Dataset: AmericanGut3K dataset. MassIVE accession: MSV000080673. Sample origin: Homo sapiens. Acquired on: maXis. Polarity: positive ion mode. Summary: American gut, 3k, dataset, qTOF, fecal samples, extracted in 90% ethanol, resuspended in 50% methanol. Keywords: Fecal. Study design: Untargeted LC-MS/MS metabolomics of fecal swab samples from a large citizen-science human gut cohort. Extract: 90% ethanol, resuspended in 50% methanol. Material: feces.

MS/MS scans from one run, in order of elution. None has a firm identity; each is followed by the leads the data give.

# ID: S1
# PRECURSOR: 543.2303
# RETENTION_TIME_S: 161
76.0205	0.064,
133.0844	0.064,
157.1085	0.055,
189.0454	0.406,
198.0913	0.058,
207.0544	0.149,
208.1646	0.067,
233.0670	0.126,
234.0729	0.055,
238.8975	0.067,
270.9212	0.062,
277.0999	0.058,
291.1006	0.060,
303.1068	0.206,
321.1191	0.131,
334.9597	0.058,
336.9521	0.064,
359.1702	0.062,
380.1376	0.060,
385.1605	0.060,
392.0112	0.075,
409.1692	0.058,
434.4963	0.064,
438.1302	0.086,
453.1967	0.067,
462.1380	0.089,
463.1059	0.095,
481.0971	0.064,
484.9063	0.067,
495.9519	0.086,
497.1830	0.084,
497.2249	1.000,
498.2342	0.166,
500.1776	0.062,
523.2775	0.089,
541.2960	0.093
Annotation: Best ion formula, uncertain: C26H36N2NaO9+. Estimated probability 0.66.
Fragment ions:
- 198.0913 C13H12NO+
- 207.0544 C13H7N2O+
- 233.0670 C13H10N2NaO+
- 291.1006 C19H15O3+
- 303.1068 C13H19O8+
- 453.1967 C23H30N2NaO6+ (C3H6O3 lost)
- 497.2249 C25H34N2NaO7+ (CH2O2 lost)
- 498.2342 C25H35N2NaO7+•

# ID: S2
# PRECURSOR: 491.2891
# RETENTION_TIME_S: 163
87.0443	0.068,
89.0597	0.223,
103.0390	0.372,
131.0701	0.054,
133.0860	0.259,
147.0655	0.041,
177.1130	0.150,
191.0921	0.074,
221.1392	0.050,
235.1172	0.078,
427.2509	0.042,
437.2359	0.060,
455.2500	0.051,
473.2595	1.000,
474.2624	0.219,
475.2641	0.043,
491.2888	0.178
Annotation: Best ion formula, uncertain: C28H44O5P+. This spectrum alone may not be enough to confirm it.

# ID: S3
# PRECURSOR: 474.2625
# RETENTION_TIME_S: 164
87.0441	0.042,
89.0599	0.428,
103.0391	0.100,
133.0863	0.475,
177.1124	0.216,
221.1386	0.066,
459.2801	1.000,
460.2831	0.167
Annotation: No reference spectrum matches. No formula scored well. Small ions: 103.0391 C4H7O3+, 89.0599 C4H9O2+.

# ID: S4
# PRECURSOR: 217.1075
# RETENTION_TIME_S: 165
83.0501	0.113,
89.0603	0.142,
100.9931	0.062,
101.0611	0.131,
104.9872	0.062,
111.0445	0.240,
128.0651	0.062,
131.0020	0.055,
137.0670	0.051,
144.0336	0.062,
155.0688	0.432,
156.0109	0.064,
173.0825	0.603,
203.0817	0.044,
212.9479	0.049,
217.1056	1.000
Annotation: The ion is C10H17O5+. This scan alone may not settle the call.

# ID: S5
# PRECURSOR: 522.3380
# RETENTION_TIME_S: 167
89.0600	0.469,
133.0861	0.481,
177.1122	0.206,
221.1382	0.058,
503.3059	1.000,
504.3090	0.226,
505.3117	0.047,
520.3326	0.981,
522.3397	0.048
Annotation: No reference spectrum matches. No formula scored well. Small ions: 89.0600 C4H9O2+.

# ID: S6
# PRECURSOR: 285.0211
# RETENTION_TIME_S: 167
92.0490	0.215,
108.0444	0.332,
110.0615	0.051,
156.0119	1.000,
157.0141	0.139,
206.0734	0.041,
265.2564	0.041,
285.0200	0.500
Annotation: Likely Sulfachloropyridazine, Nc1ccc(S(=O)(=O)Nc2ccc(Cl)nn2)cc1 or a close isomer (C10H9ClN4O2S, [M+H]+). This scan alone may not settle the call. Estimated probability 0.82.
Fragment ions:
- 92.0490 C6H6N+
- 108.0444 C6H6NO+
- 156.0119 C6H6NO2S+
- 285.0200 precursor
Possible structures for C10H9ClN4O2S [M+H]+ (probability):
- 0.30 Sulfaclozine, Nc1ccc(S(=O)(=O)Nc2cncc(Cl)n2)cc1
- 0.23 Sulfachloropyridazine, Nc1ccc(S(=O)(=O)Nc2ccc(Cl)nn2)cc1
- 0.03 sulfachlorpyrazine, Nc1ccc(S(=O)(=O)Nc2cnc(Cl)cn2)cc1
- 0.44 something else

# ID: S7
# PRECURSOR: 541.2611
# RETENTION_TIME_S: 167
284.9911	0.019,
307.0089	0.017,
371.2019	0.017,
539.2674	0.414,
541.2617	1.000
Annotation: Best ion formula, uncertain: C22H46KO12+. Another ion of the same compound would help confirm this.

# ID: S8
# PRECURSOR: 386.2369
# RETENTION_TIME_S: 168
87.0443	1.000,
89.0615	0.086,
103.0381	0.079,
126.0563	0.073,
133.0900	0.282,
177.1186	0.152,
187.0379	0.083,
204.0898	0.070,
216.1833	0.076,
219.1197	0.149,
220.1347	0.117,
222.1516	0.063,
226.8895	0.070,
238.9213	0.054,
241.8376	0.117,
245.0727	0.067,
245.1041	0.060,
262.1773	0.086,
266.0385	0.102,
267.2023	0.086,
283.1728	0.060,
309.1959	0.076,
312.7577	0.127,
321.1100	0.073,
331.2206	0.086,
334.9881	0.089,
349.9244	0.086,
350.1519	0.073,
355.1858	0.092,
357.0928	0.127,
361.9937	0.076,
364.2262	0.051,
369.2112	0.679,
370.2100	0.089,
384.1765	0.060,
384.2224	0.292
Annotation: Ion C16H36NO9+, likely [M+NH4]+ of C16H32O9; structure open. This scan alone may not settle the call. Estimated probability 0.89.
Fragment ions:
- 87.0443 C4H7O2+
- 103.0381 C4H7O3+
- 283.1728 C12H27O7+
- 369.2112 C16H33O9+ (NH3 lost)

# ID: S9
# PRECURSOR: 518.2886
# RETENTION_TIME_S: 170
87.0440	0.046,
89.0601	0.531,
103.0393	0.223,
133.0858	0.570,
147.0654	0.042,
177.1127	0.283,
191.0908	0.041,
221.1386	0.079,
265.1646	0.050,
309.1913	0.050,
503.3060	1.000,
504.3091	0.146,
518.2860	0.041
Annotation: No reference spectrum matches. No formula scored well. Small ions: 103.0393 C4H7O3+, 89.0601 C4H9O2+.

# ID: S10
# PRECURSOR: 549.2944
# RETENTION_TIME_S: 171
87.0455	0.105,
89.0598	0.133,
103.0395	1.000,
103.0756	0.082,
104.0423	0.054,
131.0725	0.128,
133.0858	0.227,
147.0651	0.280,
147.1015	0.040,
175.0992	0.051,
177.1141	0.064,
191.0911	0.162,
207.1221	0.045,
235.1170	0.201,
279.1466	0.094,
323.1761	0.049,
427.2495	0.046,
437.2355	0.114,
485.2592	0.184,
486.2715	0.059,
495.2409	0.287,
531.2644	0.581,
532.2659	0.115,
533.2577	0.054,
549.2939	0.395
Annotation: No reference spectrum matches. No formula scored well. Small ions: 103.0756 C5H11O2+, 103.0395 C4H7O3+, 89.0598 C4H9O2+.

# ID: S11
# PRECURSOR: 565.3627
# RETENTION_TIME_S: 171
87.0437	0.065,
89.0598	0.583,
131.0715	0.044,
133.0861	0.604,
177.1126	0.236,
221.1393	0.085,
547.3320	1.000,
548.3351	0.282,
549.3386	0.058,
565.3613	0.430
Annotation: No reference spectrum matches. No formula scored well. Small ions: 89.0598 C4H9O2+, 87.0437 C4H7O2+.

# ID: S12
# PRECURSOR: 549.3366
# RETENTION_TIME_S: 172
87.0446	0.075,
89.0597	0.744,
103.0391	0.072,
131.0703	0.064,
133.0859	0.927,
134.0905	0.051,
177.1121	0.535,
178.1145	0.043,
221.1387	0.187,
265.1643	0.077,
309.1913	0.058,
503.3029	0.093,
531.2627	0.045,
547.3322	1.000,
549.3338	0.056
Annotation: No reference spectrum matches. No formula scored well. Small ions: 131.0703 C6H11O3+, 103.0391 C4H7O3+, 89.0597 C4H9O2+, 87.0446 C4H7O2+.

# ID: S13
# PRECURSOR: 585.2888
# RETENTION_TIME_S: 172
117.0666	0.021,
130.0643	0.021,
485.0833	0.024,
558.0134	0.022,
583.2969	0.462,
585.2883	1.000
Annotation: Best ion formula, uncertain: C24H50KO13+. This scan alone may not settle the call.

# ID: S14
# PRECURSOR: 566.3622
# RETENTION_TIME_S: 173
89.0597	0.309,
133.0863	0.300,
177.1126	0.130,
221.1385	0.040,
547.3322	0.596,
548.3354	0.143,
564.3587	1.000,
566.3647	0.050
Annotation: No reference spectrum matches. No formula scored well. Small ions: 89.0597 C4H9O2+.

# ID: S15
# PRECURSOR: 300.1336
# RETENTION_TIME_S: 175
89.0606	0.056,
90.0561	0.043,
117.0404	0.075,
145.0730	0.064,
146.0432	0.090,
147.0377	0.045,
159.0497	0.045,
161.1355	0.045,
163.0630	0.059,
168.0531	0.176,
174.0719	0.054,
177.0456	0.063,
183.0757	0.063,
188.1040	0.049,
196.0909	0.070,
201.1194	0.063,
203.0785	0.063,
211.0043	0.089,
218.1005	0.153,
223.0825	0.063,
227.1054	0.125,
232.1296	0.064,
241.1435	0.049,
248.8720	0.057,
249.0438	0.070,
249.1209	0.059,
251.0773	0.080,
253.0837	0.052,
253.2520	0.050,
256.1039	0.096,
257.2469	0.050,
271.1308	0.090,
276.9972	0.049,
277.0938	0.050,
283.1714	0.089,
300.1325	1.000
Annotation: Best ion formula, uncertain: C16H18N3O3+. This scan alone may not settle the call.

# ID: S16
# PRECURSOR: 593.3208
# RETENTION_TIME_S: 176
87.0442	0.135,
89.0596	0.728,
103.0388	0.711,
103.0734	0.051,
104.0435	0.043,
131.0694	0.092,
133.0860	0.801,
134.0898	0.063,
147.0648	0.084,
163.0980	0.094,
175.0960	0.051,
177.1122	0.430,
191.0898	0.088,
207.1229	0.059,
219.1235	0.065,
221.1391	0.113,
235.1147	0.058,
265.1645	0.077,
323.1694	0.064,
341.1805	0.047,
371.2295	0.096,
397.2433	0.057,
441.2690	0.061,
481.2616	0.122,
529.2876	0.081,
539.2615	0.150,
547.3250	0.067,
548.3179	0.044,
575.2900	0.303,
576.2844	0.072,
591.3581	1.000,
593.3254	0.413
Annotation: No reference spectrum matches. No formula scored well. Small ions: 103.0388 C4H7O3+, 89.0596 C4H9O2+, 87.0442 C4H7O2+.
